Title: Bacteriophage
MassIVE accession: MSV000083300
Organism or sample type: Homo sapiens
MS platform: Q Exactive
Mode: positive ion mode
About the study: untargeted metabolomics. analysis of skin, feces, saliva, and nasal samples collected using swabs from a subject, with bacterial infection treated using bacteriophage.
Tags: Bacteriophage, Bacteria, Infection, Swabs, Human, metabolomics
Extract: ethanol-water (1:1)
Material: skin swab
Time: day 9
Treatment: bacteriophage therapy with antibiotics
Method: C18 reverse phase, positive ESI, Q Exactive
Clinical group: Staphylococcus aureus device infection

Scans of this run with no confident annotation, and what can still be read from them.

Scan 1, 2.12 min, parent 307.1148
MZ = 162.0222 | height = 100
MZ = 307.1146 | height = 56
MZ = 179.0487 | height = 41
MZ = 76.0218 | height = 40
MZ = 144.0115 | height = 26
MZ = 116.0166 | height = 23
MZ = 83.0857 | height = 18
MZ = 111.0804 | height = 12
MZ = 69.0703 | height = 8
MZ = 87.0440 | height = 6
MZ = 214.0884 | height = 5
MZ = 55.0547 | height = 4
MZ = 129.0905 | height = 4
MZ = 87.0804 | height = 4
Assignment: Ion formula probably C14H20NaO6+. This scan alone may not settle the call. Some main peaks are unassigned, so the spectrum may be mixed.

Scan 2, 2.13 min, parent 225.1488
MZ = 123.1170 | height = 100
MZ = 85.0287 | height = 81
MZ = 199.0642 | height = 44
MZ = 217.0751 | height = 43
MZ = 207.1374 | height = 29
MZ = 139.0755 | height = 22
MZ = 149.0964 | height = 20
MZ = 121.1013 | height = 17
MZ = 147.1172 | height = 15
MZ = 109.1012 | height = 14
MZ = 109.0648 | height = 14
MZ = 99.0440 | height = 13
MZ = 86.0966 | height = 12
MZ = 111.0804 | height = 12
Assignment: Neutral losses: H2O to 207.1374. Small ions: 149.0964 C10H13O+, 147.1172 C11H15+, 123.1170 C9H15+, 121.1013 C9H13+, 111.0804 C7H11O+, 109.1012 C8H13+, 109.0648 C7H9O+, 99.0440 C5H7O2+, 86.0966 C5H12N+, 85.0287 C4H5O2+. Formula: undetermined. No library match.

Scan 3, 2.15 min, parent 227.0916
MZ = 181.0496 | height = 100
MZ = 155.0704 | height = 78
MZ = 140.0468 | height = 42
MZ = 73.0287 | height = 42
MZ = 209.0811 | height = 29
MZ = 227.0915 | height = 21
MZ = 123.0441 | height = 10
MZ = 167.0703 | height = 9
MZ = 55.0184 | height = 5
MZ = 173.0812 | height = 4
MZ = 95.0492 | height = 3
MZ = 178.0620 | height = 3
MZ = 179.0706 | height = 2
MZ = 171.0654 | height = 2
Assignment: Likely COc1cc(C(=O)CCO)cc(OC)c1O (C11H14O5, [M+H]+). Class: Organooxygen compounds. (p = 0.73).
Chance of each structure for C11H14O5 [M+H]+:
  COc1cc(C(=O)CCO)cc(OC)c1O: 73%
  not listed: 27%
Fragment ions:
  m/z 227.0915 C11H15O5+ precursor
  m/z 209.0811 C11H13O4+ (loss of H2O)
  m/z 181.0496 C9H9O4+ (loss of C2H6O)
  m/z 167.0703 C9H11O3+ (loss of C2H4O2)
  m/z 155.0704 C8H11O3+ from *c1cc(OC)c(O)c(OC)c1
  m/z 140.0468 C7H8O3+•
  m/z 123.0441 C7H7O2+ (loss of C4H8O3)
  m/z 73.0287 C3H5O2+ (loss of C8H10O3)
  m/z 55.0184 C3H3O+ (loss of C8H12O4)

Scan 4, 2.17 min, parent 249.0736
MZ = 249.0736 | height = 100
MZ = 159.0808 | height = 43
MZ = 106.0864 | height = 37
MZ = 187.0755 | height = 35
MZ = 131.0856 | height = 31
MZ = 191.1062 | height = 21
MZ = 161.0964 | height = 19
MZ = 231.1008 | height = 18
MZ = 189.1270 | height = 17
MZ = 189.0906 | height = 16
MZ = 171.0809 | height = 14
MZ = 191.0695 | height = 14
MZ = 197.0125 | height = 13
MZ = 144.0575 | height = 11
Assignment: Ion formula probably C11H14NaO5+. This scan alone may not settle the call.

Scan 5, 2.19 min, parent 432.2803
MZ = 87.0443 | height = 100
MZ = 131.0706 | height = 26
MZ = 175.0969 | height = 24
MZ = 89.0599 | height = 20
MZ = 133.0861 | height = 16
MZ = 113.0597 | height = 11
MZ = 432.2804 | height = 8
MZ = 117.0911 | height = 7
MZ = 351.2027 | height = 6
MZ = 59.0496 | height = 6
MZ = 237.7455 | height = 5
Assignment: Likely Nonaethylene glycol, OCCOCCOCCOCCOCCOCCOCCOCCOCCO (C18H38O10, [M+NH4]+). Class: Organooxygen compounds. (p = 0.78).
Chance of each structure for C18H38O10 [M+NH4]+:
  Nonaethylene glycol, OCCOCCOCCOCCOCCOCCOCCOCCOCCO: 78%
  not listed: 22%
Fragment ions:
  m/z 432.2804 C18H42NO10+ precursor
  m/z 351.2027 C16H31O8+ (loss of C2H11NO2)
  m/z 175.0969 C8H15O4+
  m/z 133.0861 C6H13O3+ from *CCOCCOCCO
  m/z 131.0706 C6H11O3+
  m/z 117.0911 C6H13O2+
  m/z 113.0597 C6H9O2+
  m/z 89.0599 C4H9O2+ from *CCOCCO
  m/z 87.0443 C4H7O2+
  m/z 59.0496 C3H7O+

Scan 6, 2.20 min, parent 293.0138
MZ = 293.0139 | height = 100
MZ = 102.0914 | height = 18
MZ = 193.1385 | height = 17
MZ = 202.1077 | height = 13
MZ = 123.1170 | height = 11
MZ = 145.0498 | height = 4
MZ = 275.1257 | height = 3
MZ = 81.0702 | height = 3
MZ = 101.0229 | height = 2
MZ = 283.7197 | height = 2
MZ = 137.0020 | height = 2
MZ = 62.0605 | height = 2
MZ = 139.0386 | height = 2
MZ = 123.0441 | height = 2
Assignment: The ion is C9H10N4NaO2S2+. Another ion of the same compound would help confirm this.

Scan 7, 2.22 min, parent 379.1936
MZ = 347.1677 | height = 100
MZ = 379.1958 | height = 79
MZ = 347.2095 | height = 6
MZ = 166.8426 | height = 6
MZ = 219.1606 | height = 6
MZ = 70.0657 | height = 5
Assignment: Neutral losses: CH4O to 347.1677. Small ions: 70.0657 C4H8N+. Formula: undetermined. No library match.

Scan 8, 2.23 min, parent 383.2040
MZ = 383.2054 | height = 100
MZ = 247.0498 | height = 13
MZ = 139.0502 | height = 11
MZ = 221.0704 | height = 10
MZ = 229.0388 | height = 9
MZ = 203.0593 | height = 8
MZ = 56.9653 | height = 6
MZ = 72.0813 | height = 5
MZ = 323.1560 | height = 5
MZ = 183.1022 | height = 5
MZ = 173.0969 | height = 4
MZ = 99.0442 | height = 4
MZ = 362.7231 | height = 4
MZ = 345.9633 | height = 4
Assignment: Ion formula probably C18H32NaO7+. This scan alone may not settle the call.

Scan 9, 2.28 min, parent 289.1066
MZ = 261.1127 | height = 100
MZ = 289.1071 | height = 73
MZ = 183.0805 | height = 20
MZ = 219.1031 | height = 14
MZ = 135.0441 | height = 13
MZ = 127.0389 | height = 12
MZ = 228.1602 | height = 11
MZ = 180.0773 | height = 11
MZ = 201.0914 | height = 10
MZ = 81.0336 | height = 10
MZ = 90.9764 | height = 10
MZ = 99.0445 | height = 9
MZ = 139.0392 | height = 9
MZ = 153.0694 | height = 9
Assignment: Ion formula probably C16H17O5+. (p = 0.63).
Fragment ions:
  m/z 289.1071 C16H17O5+ precursor
  m/z 261.1127 C15H17O4+ (loss of CO)
  m/z 201.0914 C13H13O2+ (loss of C3H4O3)
  m/z 183.0805 C13H11O+ (loss of C3H6O4)
  m/z 180.0773 C10H12O3+•
  m/z 153.0694 C12H9+ (loss of C4H8O5)
  m/z 139.0392 C7H7O3+ (loss of C9H10O2)
  m/z 135.0441 C8H7O2+ (loss of C8H10O3)
  m/z 127.0389 C6H7O3+ (loss of C10H10O2)
  m/z 99.0445 C5H7O2+ (loss of C11H10O3)
  m/z 81.0336 C5H5O+

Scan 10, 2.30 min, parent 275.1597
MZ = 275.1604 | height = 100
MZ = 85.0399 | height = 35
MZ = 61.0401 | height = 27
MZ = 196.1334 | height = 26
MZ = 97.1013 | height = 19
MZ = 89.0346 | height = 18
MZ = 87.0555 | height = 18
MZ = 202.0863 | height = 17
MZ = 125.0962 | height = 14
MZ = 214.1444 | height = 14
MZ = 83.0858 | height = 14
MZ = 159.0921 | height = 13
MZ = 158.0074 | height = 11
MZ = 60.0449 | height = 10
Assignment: Ion formula probably C12H23N2O5+. (p = 0.54).
Fragment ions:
  m/z 275.1604 C12H23N2O5+ precursor
  m/z 214.1444 C11H20NO3+ (loss of CH3NO2)
  m/z 196.1334 C11H18NO2+ (loss of CH5NO3)
  m/z 159.0921 C10H11N2+ (loss of C2H12O5)
  m/z 125.0962 C8H13O+ (loss of C4H10N2O4)
  m/z 97.1013 C7H13+ (loss of C5H10N2O5)
  m/z 89.0346 C2H5N2O2+ (loss of C10H18O3)
  m/z 87.0555 C3H7N2O+ (loss of C9H16O4)
  m/z 85.0399 C3H5N2O+ (loss of C9H18O4)
  m/z 83.0858 C6H11+ (loss of C6H12N2O5)
  m/z 60.0449 C2H6NO+

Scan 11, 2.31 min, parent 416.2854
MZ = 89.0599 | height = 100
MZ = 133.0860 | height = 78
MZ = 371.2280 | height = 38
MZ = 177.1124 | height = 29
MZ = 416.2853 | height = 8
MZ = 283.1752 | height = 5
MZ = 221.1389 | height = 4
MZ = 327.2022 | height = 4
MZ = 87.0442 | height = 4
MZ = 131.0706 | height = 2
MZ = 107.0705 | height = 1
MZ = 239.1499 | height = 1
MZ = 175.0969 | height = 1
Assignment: Ion C18H42NO9+, likely [M+NH4]+ of C18H38O9; structure open. (p = 0.84).
Chance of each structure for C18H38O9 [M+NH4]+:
  3,6,9,12,15,18,21,24-octaoxahexacosan-1-ol, CCOCCOCCOCCOCCOCCOCCOCCOCCO: 41%
  not listed: 59%
Fragment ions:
  m/z 416.2853 C18H42NO9+ precursor
  m/z 371.2280 C16H35O9+ (loss of C2H7N)
  m/z 327.2022 C14H31O8+ (loss of C4H11NO)
  m/z 283.1752 C12H27O7+ (loss of C6H15NO2)
  m/z 221.1389 C10H21O5+ (loss of C8H21NO4)
  m/z 177.1124 C8H17O4+
  m/z 133.0860 C6H13O3+
  m/z 89.0599 C4H9O2+
  m/z 87.0442 C4H7O2+

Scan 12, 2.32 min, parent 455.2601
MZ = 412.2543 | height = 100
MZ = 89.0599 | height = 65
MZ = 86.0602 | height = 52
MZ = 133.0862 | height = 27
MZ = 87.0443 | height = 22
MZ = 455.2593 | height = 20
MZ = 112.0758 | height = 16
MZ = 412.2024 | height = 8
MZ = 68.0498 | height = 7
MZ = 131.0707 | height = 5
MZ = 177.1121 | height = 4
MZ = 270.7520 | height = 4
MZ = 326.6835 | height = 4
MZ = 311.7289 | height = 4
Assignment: Neutral losses: HNCO to 412.2543. Small ions: 133.0862 C6H13O3+, 131.0707 C6H11O3+, 112.0758 C6H10NO+, 89.0599 C4H9O2+, 87.0443 C4H7O2+, 86.0602 C4H8NO+, 68.0498 C4H6N+. Possible markers: 133.0862 (polyethylene glycol unit), 89.0599 (polyethylene glycol unit). Formula candidates: C19H39N2O10+ 0.43. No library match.

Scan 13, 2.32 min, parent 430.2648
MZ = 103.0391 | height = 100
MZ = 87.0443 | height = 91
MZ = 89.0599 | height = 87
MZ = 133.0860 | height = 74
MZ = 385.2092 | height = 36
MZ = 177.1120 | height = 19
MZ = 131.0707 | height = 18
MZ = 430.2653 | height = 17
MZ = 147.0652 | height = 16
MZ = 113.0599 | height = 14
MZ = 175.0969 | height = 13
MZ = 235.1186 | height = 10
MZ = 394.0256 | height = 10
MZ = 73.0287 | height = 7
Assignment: Tentatively CCOC(=O)COCCOCCOCCOCCOCCOCCOCCO (C18H36O10, [M+NH4]+). Class: Carboxylic acids and derivatives. (p = 0.68).
Chance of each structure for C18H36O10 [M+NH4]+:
  CCOC(=O)COCCOCCOCCOCCOCCOCCOCCO: 68%
  COC(=O)CCOCCOCCOCCOCCOCCOCCOCCO: 5%
  not listed: 27%
Fragment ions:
  m/z 430.2653 C18H40NO10+ precursor
  m/z 235.1186 C10H19O6+ (loss of C8H21NO4)
  m/z 177.1120 C8H17O4+
  m/z 175.0969 C8H15O4+
  m/z 147.0652 C6H11O4+
  m/z 133.0860 C6H13O3+
  m/z 131.0707 C6H11O3+
  m/z 113.0599 C6H9O2+
  m/z 103.0391 C4H7O3+
  m/z 89.0599 C4H9O2+
  m/z 87.0443 C4H7O2+
  m/z 73.0287 C3H5O2+

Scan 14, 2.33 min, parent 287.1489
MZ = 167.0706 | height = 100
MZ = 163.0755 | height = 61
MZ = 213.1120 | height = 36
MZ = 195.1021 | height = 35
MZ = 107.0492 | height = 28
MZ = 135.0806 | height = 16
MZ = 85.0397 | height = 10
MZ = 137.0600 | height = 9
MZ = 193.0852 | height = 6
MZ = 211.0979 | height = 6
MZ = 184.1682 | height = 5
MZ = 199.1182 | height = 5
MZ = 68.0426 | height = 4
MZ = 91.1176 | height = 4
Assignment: Tentatively COc1cc(CCCO)cc(OC)c1OC(CO)CO (C14H22O6, [M+H]+). (p = 0.67).
Chance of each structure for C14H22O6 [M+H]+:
  COc1cc(CCCO)cc(OC)c1OC(CO)CO: 67%
  not listed: 33%
Fragment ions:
  m/z 213.1120 C11H17O4+ (loss of C3H6O2)
  m/z 195.1021 C11H15O3+ (loss of C3H8O3)
  m/z 193.0852 C11H13O3+ (loss of C3H10O3)
  m/z 167.0706 C9H11O3+ (loss of C5H12O3)
  m/z 137.0600 C8H9O2+ (loss of C6H14O4)
  m/z 135.0806 C9H11O+ (loss of C5H12O5)
  m/z 107.0492 C7H7O+ (loss of C7H16O5)

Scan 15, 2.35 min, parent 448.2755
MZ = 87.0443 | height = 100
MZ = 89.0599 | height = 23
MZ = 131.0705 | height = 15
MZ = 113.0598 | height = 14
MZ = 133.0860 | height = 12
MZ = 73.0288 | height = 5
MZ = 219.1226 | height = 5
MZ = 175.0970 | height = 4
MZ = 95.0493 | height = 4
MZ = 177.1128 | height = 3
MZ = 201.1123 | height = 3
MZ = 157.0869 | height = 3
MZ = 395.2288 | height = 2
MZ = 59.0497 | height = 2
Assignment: Ion formula probably C18H42NO11+. (p = 0.66).
Fragment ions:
  m/z 219.1226 C10H19O5+
  m/z 175.0970 C8H15O4+
  m/z 133.0860 C6H13O3+
  m/z 131.0705 C6H11O3+
  m/z 113.0598 C6H9O2+
  m/z 89.0599 C4H9O2+
  m/z 87.0443 C4H7O2+
  m/z 73.0288 C3H5O2+

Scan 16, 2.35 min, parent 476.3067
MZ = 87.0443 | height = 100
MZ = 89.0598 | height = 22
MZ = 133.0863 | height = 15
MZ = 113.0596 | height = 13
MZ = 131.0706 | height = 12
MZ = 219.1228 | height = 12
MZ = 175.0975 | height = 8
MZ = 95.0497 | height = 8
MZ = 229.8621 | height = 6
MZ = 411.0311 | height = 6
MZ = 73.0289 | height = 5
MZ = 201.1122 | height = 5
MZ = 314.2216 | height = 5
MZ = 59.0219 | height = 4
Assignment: Likely decaethylene glycol, OCCOCCOCCOCCOCCOCCOCCOCCOCCOCCO (C20H42O11, [M+NH4]+). Class: Organooxygen compounds. (p = 0.72).
Chance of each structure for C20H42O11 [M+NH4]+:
  decaethylene glycol, OCCOCCOCCOCCOCCOCCOCCOCCOCCOCCO: 72%
  COC(COCCOCCOCCOCCOCCOCCOCCOCCO)OC: 3%
  not listed: 25%
Fragment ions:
  m/z 219.1228 C10H19O5+
  m/z 201.1122 C10H17O4+
  m/z 175.0975 C8H15O4+
  m/z 133.0863 C6H13O3+ from *CCOCCOCCO
  m/z 131.0706 C6H11O3+
  m/z 113.0596 C6H9O2+
  m/z 95.0497 C6H7O+
  m/z 89.0598 C4H9O2+ from *CCOCCO
  m/z 87.0443 C4H7O2+
  m/z 73.0289 C3H5O2+

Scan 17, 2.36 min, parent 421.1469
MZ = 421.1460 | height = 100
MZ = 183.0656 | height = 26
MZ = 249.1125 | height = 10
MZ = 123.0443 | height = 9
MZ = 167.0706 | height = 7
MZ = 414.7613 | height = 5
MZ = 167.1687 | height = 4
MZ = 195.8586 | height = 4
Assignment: Ion formula probably C19H26NaO9+. This scan alone may not settle the call. (p = 0.69).
Fragment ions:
  m/z 421.1460 C19H26NaO9+ precursor
  m/z 249.1125 C14H17O4+ (loss of C5H9NaO5)
  m/z 183.0656 C9H11O4+
  m/z 167.0706 C9H11O3+
  m/z 123.0443 C7H7O2+

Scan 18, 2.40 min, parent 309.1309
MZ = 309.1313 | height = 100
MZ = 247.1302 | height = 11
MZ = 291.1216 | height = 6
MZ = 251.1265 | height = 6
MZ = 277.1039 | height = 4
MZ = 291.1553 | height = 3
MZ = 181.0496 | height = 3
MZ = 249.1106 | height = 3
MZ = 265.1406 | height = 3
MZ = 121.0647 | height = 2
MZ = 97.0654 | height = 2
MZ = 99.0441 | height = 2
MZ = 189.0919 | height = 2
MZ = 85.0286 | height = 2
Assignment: Ion C14H22NaO6+, likely [M+Na]+ of C14H22O6; structure open. (p = 0.89).
Fragment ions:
  m/z 309.1313 C14H22NaO6+ precursor
  m/z 291.1216 C14H20NaO5+ (loss of H2O)
  m/z 277.1039 C13H18NaO5+ (loss of CH4O)
  m/z 265.1406 C13H22NaO4+ (loss of CO2)
  m/z 251.1265 C12H20NaO4+ (loss of C2H2O2)
  m/z 249.1106 C12H18NaO4+ (loss of C2H4O2)
  m/z 247.1302 C13H20NaO3+ (loss of CH2O3)
  m/z 189.0919 C12H13O2+ (loss of C2H9NaO4)
  m/z 181.0496 C9H9O4+ (loss of C5H13NaO2)
  m/z 121.0647 C8H9O+ (loss of C6H13NaO5)
  m/z 99.0441 C5H7O2+
  m/z 97.0654 C6H9O+
  m/z 85.0286 C4H5O2+

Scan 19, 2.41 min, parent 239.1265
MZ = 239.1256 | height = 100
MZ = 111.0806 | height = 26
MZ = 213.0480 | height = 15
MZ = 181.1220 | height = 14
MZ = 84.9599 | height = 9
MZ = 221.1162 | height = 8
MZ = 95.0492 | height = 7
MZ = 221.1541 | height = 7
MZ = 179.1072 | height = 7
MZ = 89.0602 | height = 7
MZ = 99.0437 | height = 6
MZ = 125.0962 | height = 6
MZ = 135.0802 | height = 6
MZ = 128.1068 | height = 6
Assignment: Neutral losses: H2O to 221.1162. Small ions: 135.0802 C9H11O+, 128.1068 C7H14NO+, 125.0962 C8H13O+, 111.0806 C7H11O+, 95.0492 C6H7O+, 89.0602 C4H9O2+. Possible markers: 89.0602 (polyethylene glycol unit). Formula: undetermined. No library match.

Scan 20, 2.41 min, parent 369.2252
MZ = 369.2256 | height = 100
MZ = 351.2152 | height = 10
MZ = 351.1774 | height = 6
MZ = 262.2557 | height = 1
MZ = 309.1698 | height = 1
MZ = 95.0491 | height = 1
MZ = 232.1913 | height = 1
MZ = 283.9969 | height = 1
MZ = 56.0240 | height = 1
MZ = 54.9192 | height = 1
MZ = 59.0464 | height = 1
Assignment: Ion C18H34NaO6+, likely [M+Na]+ of C18H34O6; structure open. (p = 0.77).
Fragment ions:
  m/z 369.2256 C18H34NaO6+ precursor
  m/z 351.2152 C18H32NaO5+ (loss of H2O)
  m/z 95.0491 C6H7O+

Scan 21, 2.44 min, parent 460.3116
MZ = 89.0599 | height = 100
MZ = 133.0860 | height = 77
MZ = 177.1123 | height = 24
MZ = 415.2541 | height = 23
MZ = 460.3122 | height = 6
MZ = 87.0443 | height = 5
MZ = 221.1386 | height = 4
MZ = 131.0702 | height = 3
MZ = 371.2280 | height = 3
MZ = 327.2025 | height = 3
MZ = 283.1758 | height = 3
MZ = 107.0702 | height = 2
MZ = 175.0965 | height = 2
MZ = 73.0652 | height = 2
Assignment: Tentatively PEG-10EO, CCOCCOCCOCCOCCOCCOCCOCCOCCOCCO (C20H42O10, [M+NH4]+). Class: Organooxygen compounds. (p = 0.55).
Chance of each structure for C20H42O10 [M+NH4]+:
  PEG-10EO, CCOCCOCCOCCOCCOCCOCCOCCOCCOCCO: 55%
  not listed: 45%
Fragment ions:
  m/z 460.3122 C20H46NO10+ precursor
  m/z 415.2541 C18H39O10+ (loss of C2H7N)
  m/z 221.1386 C10H21O5+
  m/z 177.1123 C8H17O4+
  m/z 133.0860 C6H13O3+
  m/z 89.0599 C4H9O2+
  m/z 87.0443 C4H7O2+

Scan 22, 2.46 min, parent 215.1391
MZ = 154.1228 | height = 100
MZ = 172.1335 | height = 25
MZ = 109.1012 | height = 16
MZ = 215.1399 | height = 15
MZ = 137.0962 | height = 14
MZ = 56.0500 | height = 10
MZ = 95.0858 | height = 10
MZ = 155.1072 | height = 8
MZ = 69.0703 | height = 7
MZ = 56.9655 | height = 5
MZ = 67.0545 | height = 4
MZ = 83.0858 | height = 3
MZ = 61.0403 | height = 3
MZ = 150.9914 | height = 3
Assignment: Likely Dethiobiotin, CC1NC(=O)NC1CCCCCC(=O)O (C10H18N2O3, [M+H]+). (p = 0.76).
Chance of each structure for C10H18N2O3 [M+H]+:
  Dethiobiotin, CC1NC(=O)NC1CCCCCC(=O)O: 76%
  not listed: 24%
Fragment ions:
  m/z 215.1399 C10H19N2O3+ precursor
  m/z 172.1335 C9H18NO2+ (loss of HNCO)
  m/z 155.1072 C9H15O2+ (loss of CH4N2O)
  m/z 154.1228 C9H16NO+ (loss of CH3NO2)
  m/z 137.0962 C9H13O+ (loss of CH6N2O2)
  m/z 109.1012 C8H13+ (loss of C2H6N2O3)
  m/z 95.0858 C7H11+ (loss of C3H8N2O3)
  m/z 69.0703 C5H9+ (loss of C5H10N2O3)
  m/z 67.0545 C5H7+ (loss of C5H12N2O3)
  m/z 56.0500 C3H6N+ (loss of C7H13NO3)

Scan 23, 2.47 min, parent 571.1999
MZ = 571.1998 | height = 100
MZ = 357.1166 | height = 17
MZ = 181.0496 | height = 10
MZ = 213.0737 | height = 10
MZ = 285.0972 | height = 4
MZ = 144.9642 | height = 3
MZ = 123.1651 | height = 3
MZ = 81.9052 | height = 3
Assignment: Ion formula probably C24H36NaO14+. (p = 0.65).
Fragment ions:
  m/z 571.1998 C24H36NaO14+ precursor
  m/z 357.1166 C14H22NaO9+
  m/z 285.0972 C13H17O7+
  m/z 213.0737 C8H14NaO5+
  m/z 181.0496 C9H9O4+

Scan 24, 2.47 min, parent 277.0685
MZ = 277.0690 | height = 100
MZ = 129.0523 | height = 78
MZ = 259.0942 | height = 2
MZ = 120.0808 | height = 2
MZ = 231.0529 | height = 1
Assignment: Tentatively 2-[2-(2-hydroxyethoxy)ethoxycarbonyl]benzoic acid, O=C(O)c1ccccc1C(=O)OCCOCCO (C12H14O6, [M+Na]+). Class: Benzene and substituted derivatives. (p = 0.56).
Chance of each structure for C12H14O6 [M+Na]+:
  2-[2-(2-hydroxyethoxy)ethoxycarbonyl]benzoic acid, O=C(O)c1ccccc1C(=O)OCCOCCO: 56%
  not listed: 44%
Fragment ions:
  m/z 277.0690 C12H14NaO6+ precursor
  m/z 129.0523 C4H10NaO3+ (loss of C8H4O3)

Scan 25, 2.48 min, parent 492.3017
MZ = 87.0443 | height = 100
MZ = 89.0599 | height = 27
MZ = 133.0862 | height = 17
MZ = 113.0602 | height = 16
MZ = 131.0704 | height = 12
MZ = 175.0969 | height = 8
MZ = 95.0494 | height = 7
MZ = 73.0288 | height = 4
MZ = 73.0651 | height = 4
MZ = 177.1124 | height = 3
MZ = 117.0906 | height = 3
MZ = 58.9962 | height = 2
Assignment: [M+NH4]+ of C20H42O12; a weak lead is OCCOCCOCCOCCOCCOOCCOCCOCCOCCOCCO or something close to it. Class: Organooxygen compounds. (p = 0.52).
Chance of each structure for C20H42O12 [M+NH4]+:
  OCCOCCOCCOCCOCCOOCCOCCOCCOCCOCCO: 20%
  not listed: 80%
Fragment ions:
  m/z 175.0969 C8H15O4+
  m/z 133.0862 C6H13O3+
  m/z 131.0704 C6H11O3+
  m/z 113.0602 C6H9O2+
  m/z 95.0494 C6H7O+
  m/z 89.0599 C4H9O2+
  m/z 87.0443 C4H7O2+
  m/z 73.0288 C3H5O2+

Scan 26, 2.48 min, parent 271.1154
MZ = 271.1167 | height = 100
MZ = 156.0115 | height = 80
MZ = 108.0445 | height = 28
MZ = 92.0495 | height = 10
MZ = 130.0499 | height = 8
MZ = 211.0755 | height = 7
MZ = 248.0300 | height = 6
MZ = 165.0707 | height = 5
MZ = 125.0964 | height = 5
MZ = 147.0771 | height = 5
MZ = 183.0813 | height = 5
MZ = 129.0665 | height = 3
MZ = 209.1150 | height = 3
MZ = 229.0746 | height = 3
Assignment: Ion formula probably C11H20NaO6+. The call may need more than this one scan. Some main peaks are unassigned, so the spectrum may be mixed.

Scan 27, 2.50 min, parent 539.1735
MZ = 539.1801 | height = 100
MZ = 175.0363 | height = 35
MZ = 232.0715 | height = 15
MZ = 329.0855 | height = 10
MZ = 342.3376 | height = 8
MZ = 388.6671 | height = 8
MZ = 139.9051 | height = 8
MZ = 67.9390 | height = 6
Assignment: Formula candidates: C23H32NaO13+ 0.31. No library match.

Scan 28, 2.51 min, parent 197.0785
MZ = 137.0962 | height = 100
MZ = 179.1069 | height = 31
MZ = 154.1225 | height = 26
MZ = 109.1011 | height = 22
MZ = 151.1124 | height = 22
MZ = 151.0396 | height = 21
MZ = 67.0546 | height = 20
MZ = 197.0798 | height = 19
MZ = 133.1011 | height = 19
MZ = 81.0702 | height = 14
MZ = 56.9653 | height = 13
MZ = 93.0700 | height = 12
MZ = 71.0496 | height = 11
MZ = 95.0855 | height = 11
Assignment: Ion formula probably C8H14NaO4+. Some main peaks are unassigned, so the spectrum may be mixed.

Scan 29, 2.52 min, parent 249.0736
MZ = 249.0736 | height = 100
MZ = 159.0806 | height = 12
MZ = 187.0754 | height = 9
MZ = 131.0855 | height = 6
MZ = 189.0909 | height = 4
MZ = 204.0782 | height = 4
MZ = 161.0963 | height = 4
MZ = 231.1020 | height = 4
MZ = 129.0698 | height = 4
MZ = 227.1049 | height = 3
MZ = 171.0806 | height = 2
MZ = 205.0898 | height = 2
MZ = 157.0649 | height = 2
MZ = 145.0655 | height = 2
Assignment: Ion formula probably C11H14NaO5+. Another ion of the same compound would help confirm this.
